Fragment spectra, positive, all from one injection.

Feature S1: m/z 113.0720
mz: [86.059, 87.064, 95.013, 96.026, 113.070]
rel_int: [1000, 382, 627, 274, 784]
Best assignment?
Ion formula probably C5H9N2O+. This scan alone may not settle the call. Eluted at 2.4 min.

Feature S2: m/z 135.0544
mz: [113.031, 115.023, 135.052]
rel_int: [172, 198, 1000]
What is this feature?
Ion formula probably C5H8N2NaO+. Another ion of the same compound would help confirm this. Eluted at 2.6 min.

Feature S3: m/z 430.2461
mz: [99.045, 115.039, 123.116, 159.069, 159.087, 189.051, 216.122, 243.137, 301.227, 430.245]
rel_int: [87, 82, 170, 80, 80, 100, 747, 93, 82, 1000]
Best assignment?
Tentatively COC(=O)CCC(=O)OCCN1C(C)(C)CC(OC(=O)CCC(=O)OC)CC1(C)C (C21H35NO8, [M+H]+). This scan alone may not settle the call. Estimated probability 0.67. Eluted at 3.1 min.
Possible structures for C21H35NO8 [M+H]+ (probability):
  COC(=O)CCC(=O)OCCN1C(C)(C)CC(OC(=O)CCC(=O)OC)CC1(C)C (67%)
  none of these (33%)
Peak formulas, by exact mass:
  m/z 430.245 C21H36NO8+ (precursor)
  m/z 216.122 C10H18NO4+
  m/z 159.069 C10H9NO+•
  m/z 123.116 C9H15+
  m/z 115.039 C5H7O3+
  m/z 99.045 C5H7O2+

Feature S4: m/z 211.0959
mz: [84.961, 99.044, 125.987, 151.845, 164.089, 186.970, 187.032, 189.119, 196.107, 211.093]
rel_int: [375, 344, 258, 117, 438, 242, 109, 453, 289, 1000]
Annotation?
Ion formula probably C9H16NaO4+. Another ion of the same compound would help confirm this. Much of the strong signal is not assigned to this ion. Eluted at 3.3 min.

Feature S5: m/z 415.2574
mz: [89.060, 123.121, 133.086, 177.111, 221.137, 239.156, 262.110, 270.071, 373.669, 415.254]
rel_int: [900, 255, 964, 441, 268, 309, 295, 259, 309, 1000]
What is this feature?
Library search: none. No formula scored well. Eluted at 2.7 min.

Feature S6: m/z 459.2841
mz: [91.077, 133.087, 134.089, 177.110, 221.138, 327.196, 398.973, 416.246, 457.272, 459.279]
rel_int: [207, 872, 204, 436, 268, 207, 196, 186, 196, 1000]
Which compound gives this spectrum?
Ion formula C20H43O11+; adduct and structure open. This scan alone may not settle the call. Much of the strong signal is not assigned to this ion. Eluted at 2.8 min.

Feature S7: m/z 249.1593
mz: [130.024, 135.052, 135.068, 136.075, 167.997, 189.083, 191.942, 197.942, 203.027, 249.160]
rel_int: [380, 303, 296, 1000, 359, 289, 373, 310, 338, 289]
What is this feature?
Ion formula probably C12H22N2NaO2+. This scan alone may not settle the call. Much of the strong signal is not assigned to this ion. Eluted at 1.6 min.

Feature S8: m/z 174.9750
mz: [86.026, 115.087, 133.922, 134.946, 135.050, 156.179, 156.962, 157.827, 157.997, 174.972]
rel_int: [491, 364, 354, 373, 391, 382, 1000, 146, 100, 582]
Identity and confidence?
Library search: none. No formula scored well. Neutral losses: H2O to 156.962. Eluted at 1.5 min.

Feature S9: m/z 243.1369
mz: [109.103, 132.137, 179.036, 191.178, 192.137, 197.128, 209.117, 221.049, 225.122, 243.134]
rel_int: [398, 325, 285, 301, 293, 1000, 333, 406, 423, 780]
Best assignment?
Ion formula probably C11H19N2O4+. Much of the strong signal is not assigned to this ion. Eluted at 2.5 min.

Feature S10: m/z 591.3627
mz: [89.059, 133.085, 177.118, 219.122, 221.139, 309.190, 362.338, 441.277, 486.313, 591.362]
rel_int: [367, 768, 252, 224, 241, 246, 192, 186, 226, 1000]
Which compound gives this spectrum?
Ion formula probably C26H55O14+. This scan alone may not settle the call. Eluted at 3.0 min.

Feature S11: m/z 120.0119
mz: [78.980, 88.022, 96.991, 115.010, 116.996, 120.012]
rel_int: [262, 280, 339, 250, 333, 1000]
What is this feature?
Ion formula probably C3H6NO2S+. This scan alone may not settle the call. Eluted at 0.9 min.

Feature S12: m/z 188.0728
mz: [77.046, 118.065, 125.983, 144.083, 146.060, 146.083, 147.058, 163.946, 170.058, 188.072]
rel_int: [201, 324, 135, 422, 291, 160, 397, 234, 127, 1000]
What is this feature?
Ion formula C11H10NO2+; adduct and structure open. Eluted at 1.0 min.

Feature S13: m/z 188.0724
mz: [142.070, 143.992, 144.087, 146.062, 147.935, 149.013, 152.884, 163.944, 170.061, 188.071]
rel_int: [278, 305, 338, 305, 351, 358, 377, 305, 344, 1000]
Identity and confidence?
Ion formula probably C11H10NO2+. Much of the strong signal is not assigned to this ion. Eluted at 0.9 min.

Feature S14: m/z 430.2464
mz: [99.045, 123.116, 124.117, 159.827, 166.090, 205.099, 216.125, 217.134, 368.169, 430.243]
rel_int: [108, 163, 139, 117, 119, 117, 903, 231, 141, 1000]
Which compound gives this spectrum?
Ion formula C21H36NO8+; adduct and structure open. This scan alone may not settle the call. Eluted at 3.1 min.

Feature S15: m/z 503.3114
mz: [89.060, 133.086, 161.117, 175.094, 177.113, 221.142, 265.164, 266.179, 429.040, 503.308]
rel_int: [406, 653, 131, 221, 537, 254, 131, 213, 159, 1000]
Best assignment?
[M+H]+ of C22H46O12, probably undecaethylene glycol, OCCOCCOCCOCCOCCOCCOCCOCCOCCOCCOCCO. Eluted at 2.9 min.

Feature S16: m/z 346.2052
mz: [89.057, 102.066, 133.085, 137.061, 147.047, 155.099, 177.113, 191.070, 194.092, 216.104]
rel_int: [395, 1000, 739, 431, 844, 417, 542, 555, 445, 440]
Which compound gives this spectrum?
Ion formula probably C20H28NO4+. Much of the strong signal is not assigned to this ion. Eluted at 3.4 min.

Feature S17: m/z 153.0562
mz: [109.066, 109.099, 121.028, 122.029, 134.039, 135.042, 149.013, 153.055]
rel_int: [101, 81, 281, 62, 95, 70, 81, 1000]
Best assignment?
Likely formula C8H8O3 ([M+H]+, ion C8H9O3+). Eluted at 3.2 min.

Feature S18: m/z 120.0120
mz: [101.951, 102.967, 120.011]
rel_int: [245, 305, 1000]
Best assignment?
Ion formula probably C3H6NO2S+. This scan alone may not settle the call. Eluted at 1.0 min.

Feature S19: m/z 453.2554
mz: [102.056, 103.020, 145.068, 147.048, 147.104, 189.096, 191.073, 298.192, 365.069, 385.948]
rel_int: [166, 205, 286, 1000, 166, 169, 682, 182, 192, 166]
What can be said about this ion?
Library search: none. No formula scored well. Eluted at 3.0 min.

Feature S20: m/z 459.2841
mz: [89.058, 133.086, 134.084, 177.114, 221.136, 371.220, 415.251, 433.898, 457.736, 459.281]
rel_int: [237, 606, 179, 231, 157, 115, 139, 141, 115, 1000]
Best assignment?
[M+H]+ of C20H42O11, probably decaethylene glycol, OCCOCCOCCOCCOCCOCCOCCOCCOCCOCCO. Eluted at 2.8 min.

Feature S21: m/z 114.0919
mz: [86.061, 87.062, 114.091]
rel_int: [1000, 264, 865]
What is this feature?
Likely formula C6H11NO ([M+H]+, ion C6H12NO+). This scan alone may not settle the call. Estimated probability 0.88. Eluted at 2.6 min.
Possible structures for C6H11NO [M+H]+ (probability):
  1-Ethyl-2-pyrrolidinone, CCN1CCCC1=O (25%)
  none of these (75%)
Peak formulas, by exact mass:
  m/z 114.091 C6H12NO+ (precursor)
  m/z 86.061 C4H8NO+ (C2H4 lost)

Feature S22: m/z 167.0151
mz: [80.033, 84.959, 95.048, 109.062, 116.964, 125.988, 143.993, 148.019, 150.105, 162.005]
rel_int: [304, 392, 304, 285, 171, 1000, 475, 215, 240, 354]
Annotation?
Likely calcium adduct ion: CaC5H7N2O2+. This scan alone may not settle the call. Estimated probability 0.73. Eluted at 1.2 min.

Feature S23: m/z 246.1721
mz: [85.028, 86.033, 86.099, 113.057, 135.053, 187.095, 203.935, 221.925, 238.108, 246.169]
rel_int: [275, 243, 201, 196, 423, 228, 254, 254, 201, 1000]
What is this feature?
Ion formula probably C12H24NO4+. Eluted at 2.1 min.

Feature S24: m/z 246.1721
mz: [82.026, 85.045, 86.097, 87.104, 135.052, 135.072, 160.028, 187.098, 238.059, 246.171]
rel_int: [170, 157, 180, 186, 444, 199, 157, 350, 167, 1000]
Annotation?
Ion formula probably C12H24NO4+. Eluted at 2.1 min.

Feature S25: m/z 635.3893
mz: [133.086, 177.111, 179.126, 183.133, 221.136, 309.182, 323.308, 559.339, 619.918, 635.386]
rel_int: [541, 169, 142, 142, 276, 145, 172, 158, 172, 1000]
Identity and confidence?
[M+H]+ of C28H58O15, probably HO-PEG14-OH, OCCOCCOCCOCCOCCOCCOCCOCCOCCOCCOCCOCCOCCOCCO. Much of the strong signal is not assigned to this ion. Eluted at 3.1 min.

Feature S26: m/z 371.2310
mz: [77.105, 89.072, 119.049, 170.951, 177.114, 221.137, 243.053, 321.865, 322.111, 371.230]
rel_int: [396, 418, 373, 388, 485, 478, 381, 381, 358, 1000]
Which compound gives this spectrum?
Ion formula C16H35O9+; adduct and structure open. This scan alone may not settle the call. Much of the strong signal is not assigned to this ion. Eluted at 2.6 min.

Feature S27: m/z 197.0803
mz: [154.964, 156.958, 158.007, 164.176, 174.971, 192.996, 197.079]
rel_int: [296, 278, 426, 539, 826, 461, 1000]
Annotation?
Ion formula C8H14NaO4+; adduct and structure open. Another ion of the same compound would help confirm this. Much of the strong signal is not assigned to this ion. Eluted at 2.8 min.

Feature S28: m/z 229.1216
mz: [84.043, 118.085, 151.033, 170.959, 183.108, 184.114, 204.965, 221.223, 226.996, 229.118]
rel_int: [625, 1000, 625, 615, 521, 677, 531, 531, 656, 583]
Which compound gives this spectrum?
Ion formula probably C10H17N2O4+. This scan alone may not settle the call. Much of the strong signal is not assigned to this ion. Eluted at 1.2 min.

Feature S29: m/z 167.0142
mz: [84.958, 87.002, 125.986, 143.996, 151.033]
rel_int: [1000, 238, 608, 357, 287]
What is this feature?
Likely inorganic or metal-containing ion. This scan alone may not settle the call. Estimated probability 0.78. Eluted at 1.9 min.

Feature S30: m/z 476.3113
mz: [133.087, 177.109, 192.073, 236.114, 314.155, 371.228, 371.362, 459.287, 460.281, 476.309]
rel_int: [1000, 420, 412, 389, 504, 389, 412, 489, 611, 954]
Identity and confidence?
Ion formula probably C20H46NO11+. Eluted at 2.8 min.

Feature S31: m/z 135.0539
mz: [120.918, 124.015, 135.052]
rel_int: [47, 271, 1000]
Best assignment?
Ion formula probably C5H8N2NaO+. Another ion of the same compound would help confirm this. Eluted at 2.6 min.

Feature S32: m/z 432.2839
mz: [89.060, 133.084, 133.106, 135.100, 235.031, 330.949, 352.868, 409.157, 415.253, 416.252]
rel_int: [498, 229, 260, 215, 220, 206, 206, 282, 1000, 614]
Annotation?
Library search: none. No formula scored well. Neutral losses: NH3 to 415.253. Eluted at 2.7 min.

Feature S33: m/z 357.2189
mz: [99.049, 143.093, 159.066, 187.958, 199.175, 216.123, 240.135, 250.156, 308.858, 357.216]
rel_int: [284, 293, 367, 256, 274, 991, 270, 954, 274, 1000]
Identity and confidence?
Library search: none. No formula scored well. Eluted at 3.1 min.

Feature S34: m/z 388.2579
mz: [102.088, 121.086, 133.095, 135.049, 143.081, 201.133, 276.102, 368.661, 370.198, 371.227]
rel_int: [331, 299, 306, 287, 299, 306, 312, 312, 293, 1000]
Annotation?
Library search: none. No formula scored well. Neutral losses: NH3 to 371.227. Eluted at 2.6 min.

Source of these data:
Organism: Homo sapiens
Mass spectrometer: maXis
Extract: ethanol-water (1:1)
Method: C18 reverse phase, ESI positive, maXis
Clinical group: healthy
Material: hand skin swab
Study: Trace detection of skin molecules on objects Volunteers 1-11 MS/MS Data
Keywords: proteomics
